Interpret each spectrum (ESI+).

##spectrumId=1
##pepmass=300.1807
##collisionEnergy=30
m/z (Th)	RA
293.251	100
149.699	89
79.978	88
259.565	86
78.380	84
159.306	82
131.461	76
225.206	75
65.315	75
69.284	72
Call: Tentative composition C15H26NO5+. This ion alone may not settle the call. Much of the strong signal is not assigned to this ion. Retention time: 768 s.

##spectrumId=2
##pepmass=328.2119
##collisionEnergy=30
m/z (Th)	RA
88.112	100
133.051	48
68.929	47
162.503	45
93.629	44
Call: Tentative composition C17H30NO5+. This ion alone may not settle the call. The spectrum may be mixed. Retention time: 770 s.
Annotated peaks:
- 133.051 = C8H7NO+•
- 88.112 = C5H14N+

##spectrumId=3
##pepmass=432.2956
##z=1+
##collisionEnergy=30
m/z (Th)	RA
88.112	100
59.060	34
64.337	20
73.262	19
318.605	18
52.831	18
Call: Tentative composition C22H42NO7+. A better scan would help confirm this. Much of the strong signal is not assigned to this ion. The spectrum may be mixed. Retention time: 768 s.

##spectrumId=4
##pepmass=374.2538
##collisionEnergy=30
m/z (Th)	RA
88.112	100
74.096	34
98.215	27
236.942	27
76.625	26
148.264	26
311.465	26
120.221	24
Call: Tentative composition C19H36NO6+. A better scan would help confirm this. Much of the strong signal is not assigned to this ion. The spectrum may be mixed. Retention time: 771 s.

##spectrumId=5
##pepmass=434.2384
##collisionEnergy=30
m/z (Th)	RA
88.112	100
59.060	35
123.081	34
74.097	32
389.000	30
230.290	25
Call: Low-mass fragments fit 123.081 C8H11O+, 88.112 C5H14N+, 74.097 C4H12N+, 59.060 C2H7N2+. No confident formula. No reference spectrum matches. The spectrum may be mixed. Retention time: 772 s.

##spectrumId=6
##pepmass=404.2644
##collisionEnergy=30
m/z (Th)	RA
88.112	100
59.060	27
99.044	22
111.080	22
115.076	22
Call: Tentative composition C20H38NO7+. This ion alone may not settle the call. Retention time: 768 s.
Annotated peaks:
- 115.076 = C6H11O2+
- 111.080 = C7H11O+
- 99.044 = C5H7O2+
- 88.112 = C5H14N+

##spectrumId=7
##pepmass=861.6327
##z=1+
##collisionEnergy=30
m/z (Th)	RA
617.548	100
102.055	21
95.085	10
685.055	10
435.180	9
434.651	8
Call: Low-mass fragments fit 102.055 C4H8NO2+, 95.085 C7H11+. No confident formula. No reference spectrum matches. Retention time: 771 s.

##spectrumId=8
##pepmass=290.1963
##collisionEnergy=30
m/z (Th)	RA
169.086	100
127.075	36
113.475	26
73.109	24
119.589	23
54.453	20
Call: Tentative composition C14H28NO5+. A better scan would help confirm this. Much of the strong signal is not assigned to this ion. The spectrum may be mixed. Retention time: 768 s.

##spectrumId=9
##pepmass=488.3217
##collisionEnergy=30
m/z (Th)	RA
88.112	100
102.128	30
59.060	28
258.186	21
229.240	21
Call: Low-mass fragments fit 102.128 C6H16N+, 88.112 C5H14N+, 59.060 C2H7N2+. No confident formula. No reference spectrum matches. The spectrum may be mixed. Retention time: 772 s.

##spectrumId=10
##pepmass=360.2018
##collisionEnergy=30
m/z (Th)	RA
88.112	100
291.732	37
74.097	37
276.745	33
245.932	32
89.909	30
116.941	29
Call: Tentative composition C17H30NO7+. This ion alone may not settle the call. Much of the strong signal is not assigned to this ion. The spectrum may be mixed. Retention time: 773 s.

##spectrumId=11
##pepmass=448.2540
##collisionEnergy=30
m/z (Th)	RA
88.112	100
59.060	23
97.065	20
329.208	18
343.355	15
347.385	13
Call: Low-mass fragments fit 97.065 C6H9O+, 88.112 C5H14N+, 59.060 C2H7N2+. No confident formula. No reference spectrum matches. The spectrum may be mixed. Retention time: 767 s.

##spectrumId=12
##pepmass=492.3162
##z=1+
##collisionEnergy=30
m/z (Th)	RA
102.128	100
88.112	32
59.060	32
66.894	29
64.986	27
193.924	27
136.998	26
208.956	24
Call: Low-mass fragments fit 102.128 C6H16N+, 88.112 C5H14N+, 59.060 C2H7N2+. No confident formula. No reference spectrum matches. The spectrum may be mixed. Retention time: 772 s.

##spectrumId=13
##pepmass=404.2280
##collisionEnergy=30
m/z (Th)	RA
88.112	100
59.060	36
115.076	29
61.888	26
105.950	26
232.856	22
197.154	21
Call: Low-mass fragments fit 88.112 C5H14N+, 59.060 C2H7N2+. No confident formula. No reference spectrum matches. The spectrum may be mixed. Retention time: 771 s.

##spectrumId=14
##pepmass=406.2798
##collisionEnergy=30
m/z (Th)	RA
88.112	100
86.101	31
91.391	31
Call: Tentative composition C20H40NO7+. A better scan would help confirm this. The spectrum may be mixed. Retention time: 770 s.
Annotated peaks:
- 88.112 = C5H14N+

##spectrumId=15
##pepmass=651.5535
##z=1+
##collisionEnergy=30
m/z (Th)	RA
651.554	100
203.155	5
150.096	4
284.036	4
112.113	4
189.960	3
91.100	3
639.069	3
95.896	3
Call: Tentative composition C38H76NaO6+. This ion alone may not settle the call. Retention time: 773 s.

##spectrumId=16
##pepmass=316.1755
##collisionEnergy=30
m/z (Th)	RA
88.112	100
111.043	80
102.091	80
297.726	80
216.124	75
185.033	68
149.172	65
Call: Tentative composition C15H26NO6+. A better scan would help confirm this. The spectrum may be mixed. Retention time: 769 s.

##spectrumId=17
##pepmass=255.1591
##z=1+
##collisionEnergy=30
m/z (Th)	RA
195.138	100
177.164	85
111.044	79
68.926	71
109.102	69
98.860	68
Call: Tentative composition C14H23O4+. The spectrum may be mixed. Retention time: 767 s.
Annotated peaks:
- 195.138 = C12H19O2+ (C2H4O2 lost)
- 177.164 = C13H21+ (CH2O4 lost)
- 111.044 = C6H7O2+

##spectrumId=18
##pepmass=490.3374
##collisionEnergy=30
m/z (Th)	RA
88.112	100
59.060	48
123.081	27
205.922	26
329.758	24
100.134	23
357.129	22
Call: Low-mass fragments fit 88.112 C5H14N+, 59.060 C2H7N2+. No confident formula. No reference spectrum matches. The spectrum may be mixed. Retention time: 770 s.

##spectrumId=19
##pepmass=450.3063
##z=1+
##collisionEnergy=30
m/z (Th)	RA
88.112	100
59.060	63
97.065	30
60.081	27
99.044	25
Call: Tentative composition C22H44NO8+. This ion alone may not settle the call. The spectrum may be mixed. Retention time: 768 s.
Annotated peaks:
- 99.044 = C5H7O2+
- 97.065 = C6H9O+
- 88.112 = C5H14N+
- 60.081 = C3H10N+

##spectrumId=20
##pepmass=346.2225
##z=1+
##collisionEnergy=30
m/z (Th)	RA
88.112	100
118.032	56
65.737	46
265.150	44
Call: Tentative composition C17H32NO6+. A better scan would help confirm this. Retention time: 771 s.

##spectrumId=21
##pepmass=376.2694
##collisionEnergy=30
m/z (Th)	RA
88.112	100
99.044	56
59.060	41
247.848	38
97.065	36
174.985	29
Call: Tentative composition C19H38NO6+. A better scan would help confirm this. The spectrum may be mixed. Retention time: 771 s.
Annotated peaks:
- 99.044 = C5H7O2+
- 97.065 = C6H9O+
- 88.112 = C5H14N+

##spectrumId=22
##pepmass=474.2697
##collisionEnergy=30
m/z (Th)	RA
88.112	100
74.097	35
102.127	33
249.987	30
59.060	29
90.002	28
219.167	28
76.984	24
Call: Low-mass fragments fit 102.127 C6H16N+, 88.112 C5H14N+, 74.097 C4H12N+, 59.060 C2H7N2+. No confident formula. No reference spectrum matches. The spectrum may be mixed. Retention time: 769 s.

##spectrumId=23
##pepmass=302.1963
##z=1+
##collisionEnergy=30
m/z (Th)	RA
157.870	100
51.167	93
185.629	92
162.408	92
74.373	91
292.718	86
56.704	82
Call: Tentative composition C15H28NO5+. A better scan would help confirm this. Much of the strong signal is not assigned to this ion. Retention time: 768 s.

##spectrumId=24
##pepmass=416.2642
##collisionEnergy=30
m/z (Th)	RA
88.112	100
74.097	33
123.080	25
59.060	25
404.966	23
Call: Low-mass fragments fit 123.080 C8H11O+, 88.112 C5H14N+, 74.097 C4H12N+, 59.060 C2H7N2+. No confident formula. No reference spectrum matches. The spectrum may be mixed. Retention time: 771 s.

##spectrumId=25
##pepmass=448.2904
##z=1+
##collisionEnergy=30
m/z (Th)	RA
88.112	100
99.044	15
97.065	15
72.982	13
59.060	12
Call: Low-mass fragments fit 99.044 C5H7O2+, 97.065 C6H9O+, 88.112 C5H14N+, 59.060 C2H7N2+. No confident formula. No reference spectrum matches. Retention time: 769 s.

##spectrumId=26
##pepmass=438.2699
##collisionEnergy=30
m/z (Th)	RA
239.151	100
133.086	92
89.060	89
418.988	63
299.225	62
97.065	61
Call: Tentative composition C20H40NO9+. This spectrum alone may not be enough to confirm it. The spectrum may be mixed. Retention time: 768 s.
Annotated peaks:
- 239.151 = C13H21NO3+•
- 133.086 = C6H13O3+
- 97.065 = C6H9O+
- 89.060 = C4H9O2+

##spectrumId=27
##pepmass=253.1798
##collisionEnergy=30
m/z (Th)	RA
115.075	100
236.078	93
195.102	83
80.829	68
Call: Composition C15H25O3+; not identified further. The spectrum may be mixed. Retention time: 767 s.
Annotated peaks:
- 195.102 = C11H15O3+ (C4H10 lost)
- 115.075 = C6H11O2+

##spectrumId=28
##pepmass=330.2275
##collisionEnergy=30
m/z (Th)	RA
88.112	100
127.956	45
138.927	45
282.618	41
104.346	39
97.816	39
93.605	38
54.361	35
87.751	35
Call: Tentative composition C17H32NO5+. Much of the strong signal is not assigned to this ion. The spectrum may be mixed. Retention time: 773 s.

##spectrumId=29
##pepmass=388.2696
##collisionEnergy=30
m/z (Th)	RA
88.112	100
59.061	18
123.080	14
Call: Tentative composition C20H38NO6+. This ion alone may not settle the call. The spectrum may be mixed. Retention time: 768 s.
Annotated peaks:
- 123.080 = C8H11O+
- 88.112 = C5H14N+

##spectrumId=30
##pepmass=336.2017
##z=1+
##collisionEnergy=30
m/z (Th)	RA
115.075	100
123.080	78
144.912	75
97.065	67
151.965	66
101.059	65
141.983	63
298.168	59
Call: Tentative composition C15H30NO7+. This ion alone may not settle the call. Retention time: 769 s.
Annotated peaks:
- 123.080 = C8H11O+
- 115.075 = C6H11O2+
- 101.059 = C5H9O2+
- 97.065 = C6H9O+

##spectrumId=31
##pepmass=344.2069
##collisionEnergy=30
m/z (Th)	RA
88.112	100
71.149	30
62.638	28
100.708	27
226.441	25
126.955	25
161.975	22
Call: Tentative composition C17H30NO6+. This ion alone may not settle the call. Much of the strong signal is not assigned to this ion. The spectrum may be mixed. Retention time: 773 s.

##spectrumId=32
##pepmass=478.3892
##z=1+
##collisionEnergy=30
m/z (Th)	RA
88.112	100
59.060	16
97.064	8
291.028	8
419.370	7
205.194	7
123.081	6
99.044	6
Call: Tentative composition C29H52NO4+. The spectrum may be mixed. Retention time: 773 s.
Annotated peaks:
- 205.194 = C15H25+
- 99.044 = C5H7O2+
- 97.064 = C6H9O+
- 88.112 = C5H14N+

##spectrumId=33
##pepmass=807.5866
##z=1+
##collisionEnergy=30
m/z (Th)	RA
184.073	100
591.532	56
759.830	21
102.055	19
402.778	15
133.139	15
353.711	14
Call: Tentative composition C42H84N2O10P+. A better scan would help confirm this. Retention time: 770 s.

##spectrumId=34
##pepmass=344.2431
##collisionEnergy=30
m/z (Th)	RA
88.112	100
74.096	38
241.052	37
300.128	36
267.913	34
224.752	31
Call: Tentative composition C18H34NO5+. A better scan would help confirm this. Much of the strong signal is not assigned to this ion. The spectrum may be mixed. Retention time: 770 s.

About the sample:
Organism or sample type: Caenorhabditis elegans
Mass spectrometer: Thermo Orbitrap ID-X Tribrid
Time: day 1 adult
Medium: NGM plates with OP50, 51 mM NaCl
Method: positive mode lipidomics, C18
Genotype: osm-8(dr170) mutant
Material: whole worms (day 1 adults)
This injection: sample source: C.Elegans tissue
Study: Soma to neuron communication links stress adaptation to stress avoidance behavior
